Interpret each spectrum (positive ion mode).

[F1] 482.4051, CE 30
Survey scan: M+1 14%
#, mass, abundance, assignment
1, 89.0533, 22, 
2, 89.0598, 100, 
3, 133.0863, 73, 
4, 283.1754, 65, C12H27O7+ loss of C13H29N
5, 451.4451, 28, 
Identity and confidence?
C25H56NO7+; most likely C25H52O7 as [M+NH4]+. No structure assigned. Class: Organooxygen compounds. This scan alone may not settle the call. Retention 14.4 min.
Candidates for C25H52O7 [M+NH4]+, with the chance of each: CCCCCCCCCCCCCOCCOCCOCCOCCOCCOCCO, p=0.30; CCCCCCCCCCCC(C)OCCOCCOCCOCCOCCOCCO (in silico), p=0.04; CC(C)CCCCCCCCCCOCCOCCOCCOCCOCCOCCO, p=0.03; other, p=0.63

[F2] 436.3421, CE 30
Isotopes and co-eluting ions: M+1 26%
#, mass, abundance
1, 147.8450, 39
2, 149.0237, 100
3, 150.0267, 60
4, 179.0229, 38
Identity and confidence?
Tentative composition C26H46NO4+. Retention 14.4 min.

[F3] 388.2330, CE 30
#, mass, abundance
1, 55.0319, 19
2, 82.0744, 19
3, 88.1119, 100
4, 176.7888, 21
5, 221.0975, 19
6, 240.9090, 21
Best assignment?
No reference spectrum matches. No formula scored well. Low-mass fragments fit 88.1119 C5H14N+. The spectrum may be mixed. Retention 14.4 min.

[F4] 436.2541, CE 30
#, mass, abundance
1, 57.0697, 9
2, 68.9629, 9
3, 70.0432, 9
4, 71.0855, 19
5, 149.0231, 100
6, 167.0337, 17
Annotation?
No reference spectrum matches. No formula scored well. Low-mass fragments fit 71.0855 C5H11+, 57.0697 C4H9+. The spectrum may be mixed. Retention 14.4 min.

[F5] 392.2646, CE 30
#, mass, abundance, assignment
1, 57.0699, 7, C4H9+
2, 71.0855, 16, C5H11+
3, 88.1121, 13, C5H14N+
4, 97.0647, 5, C6H9O+
5, 99.0445, 5, C5H7O2+
6, 113.0595, 5, C6H9O2+
7, 123.0795, 4, C8H11O+
8, 149.0232, 100, C8H5O3+
9, 150.0266, 46, 
10, 167.0338, 15, C8H7O4+
11, 168.0389, 5, 
12, 237.9514, 4, 
What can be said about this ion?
Tentative composition C19H38NO7+. This ion alone may not settle the call. The spectrum may be mixed. Retention 14.4 min.

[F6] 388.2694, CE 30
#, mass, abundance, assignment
1, 88.1120, 100, C5H14N+
2, 102.1280, 27, C6H16N+
3, 218.0544, 23, 
4, 240.0893, 23, 
Identity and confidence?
Tentative composition C20H38NO6+. The spectrum may be mixed. Retention 14.4 min.
Candidates for C20H34O6 [M+NH4]+, with the chance of each: TXB2, CCCCCC(O)C=CC1OC(O)CC(O)C1CC=CCCCC(=O)O, p=0.14; other, p=0.86

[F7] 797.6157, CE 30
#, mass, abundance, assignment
1, 86.0964, 9, C5H12N+
2, 146.9814, 22, C2H5NaO4P+
3, 184.0731, 100, 
4, 185.0769, 9, 
5, 222.0176, 2, 
6, 592.5428, 6, 
7, 613.5223, 2, 
8, 614.5401, 22, 
9, 738.5318, 13, 
Identity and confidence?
Tentative composition C43H87N2NaO7P+. This scan alone may not settle the call. Retention 14.4 min.

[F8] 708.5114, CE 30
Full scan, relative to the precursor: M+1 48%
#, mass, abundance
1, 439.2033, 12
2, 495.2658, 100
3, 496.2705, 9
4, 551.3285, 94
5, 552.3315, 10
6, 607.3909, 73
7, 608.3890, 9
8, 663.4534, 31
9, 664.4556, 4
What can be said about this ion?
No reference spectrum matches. Ranked ion formulas (unconfirmed): C44H71NO4P+ (score 0.50, explains 68%). The first would be C44H70NO4P as [M+H]+. If C44H71NO4P+: peaks explained: 663.4534 C42H64O4P+, 607.3909 C38H56O4P+, 551.3285 C34H48O4P+, 495.2658 C30H40O4P+, 439.2033 C26H32O4P+. Losses from the precursor: C2H7N to 663.4534. Retention 14.4 min.

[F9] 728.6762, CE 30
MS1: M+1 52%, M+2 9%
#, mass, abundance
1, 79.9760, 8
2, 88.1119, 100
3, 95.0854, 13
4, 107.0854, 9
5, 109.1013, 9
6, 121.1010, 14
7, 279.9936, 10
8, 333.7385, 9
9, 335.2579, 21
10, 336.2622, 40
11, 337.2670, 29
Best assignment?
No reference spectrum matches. No formula scored well. Low-mass fragments fit 121.1010 C9H13+, 109.1013 C8H13+, 107.0854 C8H11+, 95.0854 C7H11+, 88.1119 C5H14N+. Retention 14.4 min.

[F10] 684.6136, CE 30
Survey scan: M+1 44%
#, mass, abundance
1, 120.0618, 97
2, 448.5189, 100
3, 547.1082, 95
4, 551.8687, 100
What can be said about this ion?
Tentative composition C41H82NO6+. This scan alone may not settle the call. Retention 14.4 min.

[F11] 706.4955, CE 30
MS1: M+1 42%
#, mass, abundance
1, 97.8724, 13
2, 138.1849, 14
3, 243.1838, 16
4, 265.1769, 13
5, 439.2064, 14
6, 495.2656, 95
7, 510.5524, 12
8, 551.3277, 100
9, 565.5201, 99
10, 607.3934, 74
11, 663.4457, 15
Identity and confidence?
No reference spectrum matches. Ranked ion formulas (unconfirmed): C44H69NO4P+ (score 0.32, explains 59%). Retention 14.4 min.

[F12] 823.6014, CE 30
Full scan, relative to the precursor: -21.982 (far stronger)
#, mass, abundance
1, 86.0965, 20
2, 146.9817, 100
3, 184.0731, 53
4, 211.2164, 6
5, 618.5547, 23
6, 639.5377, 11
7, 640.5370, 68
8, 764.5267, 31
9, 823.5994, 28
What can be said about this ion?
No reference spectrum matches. No formula scored well. Losses from the precursor: C3H9N to 764.5267. Low-mass fragments fit 86.0965 C5H12N+. Retention 14.5 min.

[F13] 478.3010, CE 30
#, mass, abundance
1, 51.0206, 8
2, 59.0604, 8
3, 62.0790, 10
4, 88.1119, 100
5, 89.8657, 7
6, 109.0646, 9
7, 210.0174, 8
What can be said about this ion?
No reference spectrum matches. No formula scored well. Low-mass fragments fit 109.0646 C7H9O+, 88.1119 C5H14N+, 59.0604 C2H7N2+. The spectrum may be mixed. Retention 14.5 min.

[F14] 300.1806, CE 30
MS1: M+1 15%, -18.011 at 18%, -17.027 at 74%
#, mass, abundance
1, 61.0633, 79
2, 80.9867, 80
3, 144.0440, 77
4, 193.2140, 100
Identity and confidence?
Tentative composition C15H26NO5+. This scan alone may not settle the call. Much of the strong signal is not assigned to this ion. Retention 14.5 min.

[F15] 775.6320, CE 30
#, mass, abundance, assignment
1, 86.0963, 3, 
2, 184.0733, 100, C5H15NO4P+
3, 185.0765, 11, 
What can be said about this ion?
Probably SM 38:1;O3, C43H88N2O7P, as [M]+. The spectrum may be mixed. Retention 14.5 min.

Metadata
Species: Caenorhabditis elegans
Instrument: Thermo Orbitrap ID-X Tribrid
Material: whole worms (day 1 adults)
Medium: NGM plates with OP50, 51 mM NaCl
Method: positive mode lipidomics, C18
Time: day 1 adult
Genotype: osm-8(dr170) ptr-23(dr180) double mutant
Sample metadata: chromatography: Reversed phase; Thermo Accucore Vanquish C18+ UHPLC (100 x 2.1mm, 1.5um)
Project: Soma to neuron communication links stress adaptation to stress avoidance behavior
